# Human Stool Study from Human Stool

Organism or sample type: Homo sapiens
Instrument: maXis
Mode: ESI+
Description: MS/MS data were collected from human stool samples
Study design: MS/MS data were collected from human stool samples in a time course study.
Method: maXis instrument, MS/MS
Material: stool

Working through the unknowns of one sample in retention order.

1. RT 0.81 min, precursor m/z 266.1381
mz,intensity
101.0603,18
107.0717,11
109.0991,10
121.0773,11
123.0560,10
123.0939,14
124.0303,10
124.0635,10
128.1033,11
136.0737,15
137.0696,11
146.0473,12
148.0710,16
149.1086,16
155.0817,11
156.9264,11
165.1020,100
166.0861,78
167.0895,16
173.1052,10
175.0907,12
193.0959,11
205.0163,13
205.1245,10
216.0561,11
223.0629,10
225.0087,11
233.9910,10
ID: Best ion formula, uncertain: C14H20NO4+. Some main peaks are unassigned, so the spectrum may be mixed.

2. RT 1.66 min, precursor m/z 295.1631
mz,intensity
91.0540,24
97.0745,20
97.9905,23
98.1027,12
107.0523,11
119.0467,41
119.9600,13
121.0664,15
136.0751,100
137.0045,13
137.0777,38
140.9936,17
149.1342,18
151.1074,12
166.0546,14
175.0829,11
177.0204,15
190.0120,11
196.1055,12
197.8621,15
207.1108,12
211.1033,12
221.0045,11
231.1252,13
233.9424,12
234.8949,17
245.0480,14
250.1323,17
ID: Composition C15H23N2O4+; not identified further. This scan alone may not settle the call. Some main peaks are unassigned, so the spectrum may be mixed.

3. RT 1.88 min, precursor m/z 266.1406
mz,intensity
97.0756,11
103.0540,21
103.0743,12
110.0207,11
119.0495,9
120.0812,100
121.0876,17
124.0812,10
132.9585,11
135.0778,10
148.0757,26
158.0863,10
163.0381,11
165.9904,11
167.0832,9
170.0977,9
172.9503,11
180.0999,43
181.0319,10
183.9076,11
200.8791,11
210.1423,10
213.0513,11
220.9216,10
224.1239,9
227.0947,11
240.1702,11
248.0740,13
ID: Best ion formula, uncertain: C14H20NO4+. This scan alone may not settle the call. Some main peaks are unassigned, so the spectrum may be mixed.

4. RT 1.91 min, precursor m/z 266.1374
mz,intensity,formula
95.9724,13,
96.0443,13,C5H6NO+ loss of C9H14O3
103.0527,17,C8H7+ loss of C6H13NO4
106.0049,11,
109.0783,9,
120.0800,100,C8H10N+ loss of C6H10O4
120.1015,9,C5H14NO2+ loss of C9H6O2
121.0818,10,
133.9873,10,
137.9623,10,
143.0468,13,
148.0757,26,C9H10NO+ loss of C5H10O3
157.8190,9,
166.1518,9,
178.9199,11,
180.1007,37,C10H14NO2+ loss of C4H6O2
181.1005,9,
187.0995,9,
189.9241,9,
194.1607,11,
197.8927,9,
206.8704,10,
209.1524,11,
215.0288,9,
218.1002,8,
220.1374,10,
234.1095,9,
246.7671,11,
ID: Best ion formula, uncertain: C14H20NO4+. Confidence 0.56.

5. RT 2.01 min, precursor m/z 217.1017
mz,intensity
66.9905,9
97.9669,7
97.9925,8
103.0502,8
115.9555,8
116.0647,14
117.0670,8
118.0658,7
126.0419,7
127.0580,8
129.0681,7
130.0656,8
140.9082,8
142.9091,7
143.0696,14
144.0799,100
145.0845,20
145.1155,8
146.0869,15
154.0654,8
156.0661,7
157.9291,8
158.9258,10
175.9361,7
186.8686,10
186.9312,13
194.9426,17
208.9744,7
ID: No confident formula. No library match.

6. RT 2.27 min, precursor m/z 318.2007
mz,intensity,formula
45.9255,8,
92.9872,8,
110.0702,7,C5H8N3+
114.0890,21,
127.0424,8,
130.0635,7,
144.0828,9,
148.9307,7,
151.0217,9,
156.0461,7,
159.1116,100,C7H15N2O2+ loss of C7H13NO3
160.1146,7,
173.1309,13,C13H17+ loss of CH11N3O5
176.1099,8,
177.0900,7,C11H13O2+ loss of C3H15N3O3
187.1089,11,C11H13N3+•
194.0499,8,
199.1782,7,
210.9298,9,
213.0019,7,
213.0821,7,
214.9061,7,
233.8996,7,
237.1179,9,
247.8799,7,
248.9043,7,
267.8829,14,
285.8967,7,
ID: C14H28N3O5+; most likely C14H27N3O5 as [M+H]+. No structure assigned. This scan alone may not settle the call. Confidence 0.70.
Structure candidates for C14H27N3O5 [M+H]+, most likely first: Ser-Val-Leu, CC(C)CC(NC(=O)C(NC(=O)C(N)CO)C(C)C)C(=O)O 6%; Val-Ser-Ile, CCC(C)C(NC(=O)C(CO)NC(=O)C(N)C(C)C)C(=O)O 5%; Ser-Val-Ile, CCC(C)C(NC(=O)C(NC(=O)C(N)CO)C(C)C)C(=O)O 5%; other 84%

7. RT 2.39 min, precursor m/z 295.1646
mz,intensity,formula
91.0530,16,C7H7+
93.0720,5,
95.0864,5,C7H11+
110.0687,7,
117.0583,5,
117.9604,9,
118.0649,5,C8H8N+ loss of C7H15NO4
119.0192,5,
119.0494,17,C8H7O+ loss of C7H16N2O3
120.0840,7,
121.0651,10,C8H9O+ loss of C7H14N2O3
123.0935,5,
135.0659,5,C5H11O4+ loss of C10H12N2
135.8993,5,
136.0756,100,C8H10NO+ loss of C7H13NO3
137.0760,10,
154.0488,5,C7H8NO3+ loss of C8H15NO
156.0065,6,
159.0071,7,
160.0168,5,
160.1222,5,
165.9035,5,
189.1271,5,C13H17O+ loss of C2H6N2O3
194.9066,5,
209.9842,5,
221.8919,6,
226.8746,8,
234.0641,6,
ID: C15H23N2O4+; most likely C15H22N2O4 as [M+H]+. No structure assigned. Confidence 0.89.

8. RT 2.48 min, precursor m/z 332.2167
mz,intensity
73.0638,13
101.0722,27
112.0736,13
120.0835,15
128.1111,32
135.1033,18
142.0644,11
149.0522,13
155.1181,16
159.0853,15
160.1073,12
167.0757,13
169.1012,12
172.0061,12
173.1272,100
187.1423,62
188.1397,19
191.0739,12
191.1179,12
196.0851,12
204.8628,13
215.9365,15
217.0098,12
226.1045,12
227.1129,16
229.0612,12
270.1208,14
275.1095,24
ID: Composition C15H30N3O5+; not identified further. This scan alone may not settle the call.

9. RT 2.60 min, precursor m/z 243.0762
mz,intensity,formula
57.0682,6,
94.0754,6,
108.9974,6,
136.9326,5,
149.9830,8,
152.9013,6,
157.0610,6,
167.0292,6,
169.0744,6,C11H9N2+ loss of C2H2O3
169.0986,7,
170.0590,29,C11H8NO+ loss of C2H3NO2
171.9982,6,
179.0578,7,
180.0225,7,
180.1345,5,
185.0871,5,
190.9667,6,
196.0683,6,
196.0962,9,
197.0697,100,C12H9N2O+ loss of CH2O2
198.0735,7,
200.1362,5,
211.1523,5,
215.0811,53,C12H11N2O2+ loss of CO
216.0812,10,
222.8849,6,
226.0685,6,
228.1831,5,
ID: C13H11N2O3+; most likely C13H10N2O3 as [M+H]+. No structure assigned. Confidence 0.81.
Structure candidates for C13H10N2O3 [M+H]+, most likely first: 7-methoxy-9H-pyrido[3,4-b]indole-1-carboxylic acid, COc1ccc2c(c1)[nH]c1c(C(=O)O)nccc12 11%; other 89%

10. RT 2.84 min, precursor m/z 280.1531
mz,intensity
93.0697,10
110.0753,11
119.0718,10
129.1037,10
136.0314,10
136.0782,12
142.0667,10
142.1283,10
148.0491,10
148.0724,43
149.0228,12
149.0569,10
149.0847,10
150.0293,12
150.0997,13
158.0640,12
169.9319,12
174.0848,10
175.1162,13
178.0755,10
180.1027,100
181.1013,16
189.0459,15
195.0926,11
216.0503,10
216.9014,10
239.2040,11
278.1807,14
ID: Small ions: 93.0697 C7H9+. Formula candidates: C15H22NO4+ (score 0.27, explains 39%). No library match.

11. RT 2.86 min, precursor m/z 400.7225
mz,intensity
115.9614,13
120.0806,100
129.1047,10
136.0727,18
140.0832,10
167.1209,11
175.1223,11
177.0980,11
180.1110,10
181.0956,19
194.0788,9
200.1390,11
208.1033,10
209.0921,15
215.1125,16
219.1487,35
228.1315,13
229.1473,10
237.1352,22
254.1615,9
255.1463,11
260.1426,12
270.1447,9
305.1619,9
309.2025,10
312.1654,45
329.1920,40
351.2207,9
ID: Small ions: 120.0806 C8H10N+. Often a marker: 120.0806 (phenylalanine immonium); isomers are possible. No confident formula. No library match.

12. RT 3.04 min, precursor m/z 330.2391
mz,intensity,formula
91.0541,13,C7H7+
119.0487,19,C8H7O+
120.0805,13,C8H10N+
129.1035,17,
136.0751,100,C8H10NO+ loss of C8H22N2O3
137.0789,9,
143.0172,8,
146.0595,11,C9H8NO+ loss of C7H24N2O3
148.0708,8,C4H10N3O3+ loss of C12H22O
148.1119,8,C10H14N+ loss of C6H18N2O4
152.1059,9,C9H14NO+ loss of C7H18N2O3
159.0802,9,C11H11O+ loss of C5H21N3O3
176.0659,10,C5H10N3O4+ loss of C11H22
185.1646,43,C10H21N2O+ loss of C6H11NO3
186.1681,8,
186.8984,8,
192.0504,10,
201.9992,8,
206.0822,15,
213.1519,9,
215.1391,20,C10H19N2O3+ loss of C6H13NO
225.1667,10,
229.1573,8,
231.1715,14,C14H21N3+•
236.1162,10,
254.9525,10,
272.1729,9,
312.0829,10,
ID: Best ion formula, uncertain: C16H32N3O4+. This scan alone may not settle the call. Confidence 0.69.
Structure candidates for C16H31N3O4 [M+H]+, most likely first: Val-Val-Ile, CCC(C)C(NC(=O)C(NC(=O)C(N)C(C)C)C(C)C)C(=O)O 14%; other 86%

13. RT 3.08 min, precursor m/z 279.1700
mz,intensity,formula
102.0436,4,
103.0545,19,C8H7+ loss of C7H16N2O3
120.0799,100,C8H10N+ loss of C7H13NO3
121.0843,11,
149.0217,14,C8H5O3+ loss of C7H18N2
ID: [M+H]+ of C15H22N2O3; a weak lead is 2-[[(2S)-2-amino-3-phenylpropanoyl]amino]hexanoic acid, CCCCC(NC(=O)C(N)Cc1ccccc1)C(=O)O or something close to it. Confidence 0.52.

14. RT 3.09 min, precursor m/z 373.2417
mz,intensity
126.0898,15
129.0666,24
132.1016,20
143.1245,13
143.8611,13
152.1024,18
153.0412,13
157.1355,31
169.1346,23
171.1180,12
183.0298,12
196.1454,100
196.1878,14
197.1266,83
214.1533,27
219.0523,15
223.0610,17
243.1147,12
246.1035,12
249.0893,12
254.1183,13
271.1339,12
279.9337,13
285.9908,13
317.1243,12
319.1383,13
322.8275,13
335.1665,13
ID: Best ion formula, uncertain: C17H33N4O5+. This scan alone may not settle the call.

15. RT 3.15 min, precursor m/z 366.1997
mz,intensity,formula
77.9811,9,
102.0958,9,
105.0696,10,C8H9+
119.0429,11,
136.0744,100,C8H10NO+
137.0800,15,
151.0266,10,
166.0841,9,
173.1288,19,C8H17N2O2+ loss of C10H11NO3
186.9907,9,
195.1340,15,C7H19N2O4+ loss of C11H9NO
197.1607,9,
200.1078,9,C13H14NO+ loss of C5H14N2O4
207.1085,17,
207.1592,10,C10H23O4+ loss of C8H5N3O
208.1098,13,C12H16O3+•
214.1115,9,
233.0838,9,
240.1670,9,
253.0358,9,
257.7434,9,
281.1456,9,
282.0963,10,
283.1331,12,
350.1673,9,
357.2346,11,
358.6788,9,
361.3566,9,
ID: C18H28N3O5+; most likely C18H27N3O5 as [M+H]+. No structure assigned. This scan alone may not settle the call. Confidence 0.85.
Structure candidates for C18H27N3O5 [M+H]+, most likely first: Tyr-Ala-Leu, CC(C)CC(NC(=O)C(C)NC(=O)C(N)Cc1ccc(O)cc1)C(=O)O 7%; Ala-Tyr-Leu, CC(C)CC(NC(=O)C(Cc1ccc(O)cc1)NC(=O)C(C)N)C(=O)O 5%; Ala-Tyr-Ile, CCC(C)C(NC(=O)C(Cc1ccc(O)cc1)NC(=O)C(C)N)C(=O)O 3%; other 85%
